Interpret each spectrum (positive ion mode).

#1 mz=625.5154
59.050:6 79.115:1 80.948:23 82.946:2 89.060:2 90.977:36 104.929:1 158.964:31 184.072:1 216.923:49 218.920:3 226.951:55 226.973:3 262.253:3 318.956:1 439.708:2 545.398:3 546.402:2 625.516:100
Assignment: Likely inorganic or metal-containing ion. Estimated probability 0.80. Retention time: 71.5 min.

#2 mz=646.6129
59.050:1 60.045:1 69.070:1 80.948:1 81.070:1 90.977:3 158.964:2 226.951:2 306.315:10 318.315:100[C22H40N+] 319.319:7 336.325:15
Assignment: Tentatively the lipid Cer 42:3;O2 (C42H79NO3, [M+H]+). Estimated probability 0.54. Retention time: 71.5 min.

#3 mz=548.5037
57.071:9[C4H9+] 71.086:6[C5H11+] 80.948:7 81.070:1 82.945:4 85.102:5[C6H13+] 90.977:10 107.050:100[C7H7O+] 108.052:3 121.065:3 149.060:85[C9H9O2+] 150.062:3 158.964:4 163.111:8[C11H15O+] 167.070:16[C9H11O3+] 205.121:2 216.923:8 218.920:6 219.174:3 226.951:5
Assignment: [M+NH4]+ of C35H62O3; probably Irganox 1076, CCCCCCCCCCCCCCCCCCOC(=O)CCc1cc(C(C)(C)C)c(O)c(C(C)(C)C)c1 or a near isomer. Likely class: Fatty Acyls. Estimated probability 0.83. Retention time: 71.6 min.
Structure candidates for C35H62O3 [M+NH4]+, most likely first: Irganox 1076, CCCCCCCCCCCCCCCCCCOC(=O)CCc1cc(C(C)(C)C)c(O)c(C(C)(C)C)c1 (0.83); none of these (0.17)

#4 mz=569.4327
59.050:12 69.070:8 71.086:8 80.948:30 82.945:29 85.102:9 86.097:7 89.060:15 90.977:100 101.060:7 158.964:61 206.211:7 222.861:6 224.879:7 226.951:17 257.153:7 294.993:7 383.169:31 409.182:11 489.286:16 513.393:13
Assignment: The ion is C35H62KO3+. Another ion of the same compound would help confirm this. Retention time: 71.6 min.

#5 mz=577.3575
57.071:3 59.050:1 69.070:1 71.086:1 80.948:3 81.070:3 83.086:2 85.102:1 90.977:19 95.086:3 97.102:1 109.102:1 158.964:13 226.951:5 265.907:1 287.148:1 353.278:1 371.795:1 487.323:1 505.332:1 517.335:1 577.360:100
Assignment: Low-mass fragments fit 109.102 C8H13+, 97.102 C7H13+, 95.086 C7H11+, 85.102 C6H13+, 83.086 C6H11+, 81.070 C6H9+, 71.086 C5H11+, 69.070 C5H9+, 57.071 C4H9+. Formula: undetermined. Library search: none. Retention time: 71.6 min.

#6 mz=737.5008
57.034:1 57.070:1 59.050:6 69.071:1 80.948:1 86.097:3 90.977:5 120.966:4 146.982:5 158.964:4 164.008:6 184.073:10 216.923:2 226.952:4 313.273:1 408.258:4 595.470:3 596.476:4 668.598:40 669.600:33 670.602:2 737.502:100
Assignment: Low-mass fragments fit 86.097 C5H12N+, 59.050 C3H7O+. Formula: undetermined. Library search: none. Retention time: 71.6 min.

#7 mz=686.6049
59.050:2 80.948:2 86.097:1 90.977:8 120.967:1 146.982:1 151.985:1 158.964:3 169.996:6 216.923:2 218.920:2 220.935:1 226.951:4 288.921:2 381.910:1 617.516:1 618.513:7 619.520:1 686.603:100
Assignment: Likely inorganic or metal-containing ion. Estimated probability 0.80. Retention time: 71.7 min.

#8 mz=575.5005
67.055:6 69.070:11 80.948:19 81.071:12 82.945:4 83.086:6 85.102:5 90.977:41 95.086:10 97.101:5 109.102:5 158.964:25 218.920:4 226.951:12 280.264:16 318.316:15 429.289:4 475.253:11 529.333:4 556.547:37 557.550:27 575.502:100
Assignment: Low-mass fragments fit 109.102 C8H13+, 97.101 C7H13+, 95.086 C7H11+, 85.102 C6H13+, 83.086 C6H11+, 81.071 C6H9+, 69.070 C5H9+, 67.055 C5H7+. Formula: undetermined. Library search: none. Retention time: 71.7 min.

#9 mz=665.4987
59.050:1 80.948:3 90.977:8 101.972:3 130.003:21 148.013:100[C2H8NNaO3P+] 158.964:3 198.957:3 216.922:4 226.952:5 500.483:2 540.475:58[C34H63NNaO2+] 541.476:9 558.485:80 559.489:12
Assignment: Likely formula C36H71N2O5P ([M+Na]+, ion C36H71N2NaO5P+). Another ion of the same compound would help confirm this. Estimated probability 0.73. Retention time: 71.7 min.

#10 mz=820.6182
57.034:9[C3H5O+] 57.071:24[C4H9+] 67.055:6[C5H7+] 69.071:23[C5H9+] 71.086:23[C5H11+] 81.070:10[C6H9+] 83.086:24[C6H11+] 85.102:15[C6H13+] 86.097:54[C5H12N+] 90.977:7 95.086:10[C7H11+] 97.102:23[C7H13+] 109.102:6[C8H13+] 111.117:10[C8H15+] 146.982:100[C2H5NaO4P+] 158.963:5 216.923:7 226.951:10 615.570:22 637.553:31 638.559:5 761.546:19[C43H79NaO7P+]
Assignment: Tentatively the lipid PC O-38:3 (C46H88NO7P, [M+Na]+). Estimated probability 0.55. Retention time: 71.7 min.

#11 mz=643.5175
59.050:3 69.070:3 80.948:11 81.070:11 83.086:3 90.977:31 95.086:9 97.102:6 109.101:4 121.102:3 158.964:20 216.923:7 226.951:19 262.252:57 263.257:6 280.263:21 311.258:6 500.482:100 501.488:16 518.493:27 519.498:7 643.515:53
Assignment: Low-mass fragments fit 97.102 C7H13+, 95.086 C7H11+, 81.070 C6H9+. Formula: undetermined. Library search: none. Retention time: 71.8 min.

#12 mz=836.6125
69.070:2 71.073:2 80.948:2 81.070:3 83.086:3 86.097:30[C5H12N+] 90.977:4 95.086:4[C7H11+] 97.102:3 109.102:3 121.102:3 146.982:100[C2H5NaO4P+] 158.964:2 184.073:5 216.923:3 226.952:4 367.321:3 631.565:17[C39H76NaO4+] 632.567:4 653.547:40 654.550:8 777.539:2
Assignment: Likely formula C46H88NO8P ([M+Na]+, ion C46H88NNaO8P+). Likely class: Glycerophospholipids. Estimated probability 0.88. Retention time: 71.8 min.

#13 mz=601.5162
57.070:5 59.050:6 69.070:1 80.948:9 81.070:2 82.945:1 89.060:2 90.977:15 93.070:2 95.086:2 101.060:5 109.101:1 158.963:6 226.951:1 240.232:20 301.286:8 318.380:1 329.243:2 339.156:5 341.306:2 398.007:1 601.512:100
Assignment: Low-mass fragments fit 109.101 C8H13+, 101.060 C5H9O2+, 95.086 C7H11+, 93.070 C7H9+, 89.060 C4H9O2+, 81.070 C6H9+, 69.070 C5H9+, 59.050 C3H7O+, 57.070 C4H9+. Formula: undetermined. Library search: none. Retention time: 71.8 min.

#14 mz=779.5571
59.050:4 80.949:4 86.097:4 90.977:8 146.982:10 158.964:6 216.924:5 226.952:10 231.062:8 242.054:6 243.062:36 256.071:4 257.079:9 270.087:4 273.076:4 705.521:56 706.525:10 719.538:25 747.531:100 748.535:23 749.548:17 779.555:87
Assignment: Mass differences fit CH2O to 749.548, C2H4O2 to 719.538. Formula: undetermined. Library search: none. Retention time: 71.8 min.

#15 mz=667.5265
59.050:2[C3H7O+] 66.987:2 66.991:6 80.948:5 90.977:13 130.003:9 148.013:35[C6H5NaO3+•] 149.017:1 158.964:5 216.923:2 218.920:2 226.952:7 335.261:2 357.240:4[C21H34NaO3+] 359.027:4 375.809:1 541.476:11 542.482:11 553.451:2 559.488:16 560.495:17 667.528:100[C41H72NaO5+ precursor]
Assignment: Tentative composition C41H72NaO5+. Retention time: 71.8 min.

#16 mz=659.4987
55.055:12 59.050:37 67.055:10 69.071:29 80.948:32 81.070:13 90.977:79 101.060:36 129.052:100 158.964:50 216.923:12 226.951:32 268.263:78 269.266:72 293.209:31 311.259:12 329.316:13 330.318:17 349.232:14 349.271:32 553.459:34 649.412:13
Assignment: Tentative composition C39H72KO5+. Another ion of the same compound would help confirm this. Retention time: 71.9 min.

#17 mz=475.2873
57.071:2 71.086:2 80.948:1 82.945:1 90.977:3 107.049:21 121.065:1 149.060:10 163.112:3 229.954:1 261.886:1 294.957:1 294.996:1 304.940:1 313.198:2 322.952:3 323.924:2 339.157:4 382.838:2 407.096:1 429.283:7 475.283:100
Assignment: Mass differences fit CH2O2 to 429.283. Low-mass fragments fit 107.049 C7H7O+, 71.086 C5H11+, 57.071 C4H9+. Tentative formulas, best first: C28H43O4S+, score 0.34. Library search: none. Retention time: 71.9 min.

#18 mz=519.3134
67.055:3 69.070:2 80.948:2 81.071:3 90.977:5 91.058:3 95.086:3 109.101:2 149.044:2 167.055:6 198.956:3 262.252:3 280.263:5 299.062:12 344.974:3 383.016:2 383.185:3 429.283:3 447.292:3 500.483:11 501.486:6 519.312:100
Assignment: Low-mass fragments fit 109.101 C8H13+, 95.086 C7H11+, 81.071 C6H9+, 69.070 C5H9+, 67.055 C5H7+. Formula: undetermined. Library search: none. Retention time: 71.9 min.

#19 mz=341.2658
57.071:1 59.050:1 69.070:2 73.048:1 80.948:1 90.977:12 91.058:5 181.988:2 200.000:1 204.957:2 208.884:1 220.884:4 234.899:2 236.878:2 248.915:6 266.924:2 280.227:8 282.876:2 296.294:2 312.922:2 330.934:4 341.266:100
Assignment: Low-mass fragments fit 69.070 C5H9+, 59.050 C3H7O+, 57.071 C4H9+. Formula: undetermined. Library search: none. Retention time: 71.9 min.

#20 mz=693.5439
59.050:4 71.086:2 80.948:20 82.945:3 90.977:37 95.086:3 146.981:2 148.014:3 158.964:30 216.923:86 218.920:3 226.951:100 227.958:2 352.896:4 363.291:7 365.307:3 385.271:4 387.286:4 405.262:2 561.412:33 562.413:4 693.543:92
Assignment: Likely inorganic or metal-containing ion. Estimated probability 0.80. Retention time: 71.9 min.

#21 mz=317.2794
62.984:2 85.947:2 90.979:11 103.958:2 116.966:2 119.952:2 131.989:2 132.960:3 144.960:2 146.976:2 163.977:3 176.986:2 218.190:5[C15H24N+] 220.885:2 238.216:9 249.182:4 255.215:7 255.251:5 256.227:100[C15H30NO2+] 257.230:8 261.074:2 285.130:2
Assignment: Tentative composition C17H37N2O3+. Estimated probability 0.51. Retention time: 71.9 min.
Structure candidates for C17H36N2O3 [M+H]+, most likely first: C[N+](C)([O-])CCCNC(=O)CCCCCCCCCCCO (in silico) (0.07); CCCCCCCCCC(O)CC(=O)NCCC[N+](C)(C)[O-] (in silico) (0.03); none of these (0.90)

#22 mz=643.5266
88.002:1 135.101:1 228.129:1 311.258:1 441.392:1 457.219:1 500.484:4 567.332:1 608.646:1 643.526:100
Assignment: The ion is C39H72NaO5+. This scan alone may not settle the call. Retention time: 71.9 min.

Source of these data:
Sample origin: Bathymodiolus azoricus
Mass spectrometer: Q Exactive
Preparation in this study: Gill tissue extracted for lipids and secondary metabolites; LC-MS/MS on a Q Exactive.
Run details: material: gill tissue
Study: Bathymodiolus comp
Accession: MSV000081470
